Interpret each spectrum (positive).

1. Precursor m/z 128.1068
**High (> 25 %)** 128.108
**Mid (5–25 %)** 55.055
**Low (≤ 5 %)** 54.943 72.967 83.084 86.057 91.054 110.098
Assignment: Small ions: 55.055 C4H7+. Ranked ion formulas (unconfirmed): C7H14NO+ (30% of fragment height). If right, neutral C7H13NO, [M+H]+. Eluted at 13 s.

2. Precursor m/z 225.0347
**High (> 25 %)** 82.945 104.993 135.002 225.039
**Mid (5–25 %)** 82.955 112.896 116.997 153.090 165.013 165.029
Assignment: Mass differences fit C2H4O2 to 165.013. Ranked ion formulas (unconfirmed): C5H9N2O8+ (31% of fragment height); C7H14O4PS+ (47% of fragment height). If right, neutral C5H8N2O8, [M+H]+. Eluted at 21 s.

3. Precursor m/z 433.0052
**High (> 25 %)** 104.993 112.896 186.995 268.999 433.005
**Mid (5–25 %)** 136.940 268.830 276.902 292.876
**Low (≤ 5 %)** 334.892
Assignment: Reads as salt cluster ion (C10H15O10Na6+). Eluted at 22 s.

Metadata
Species: Homo sapiens
Material: plasma
Study: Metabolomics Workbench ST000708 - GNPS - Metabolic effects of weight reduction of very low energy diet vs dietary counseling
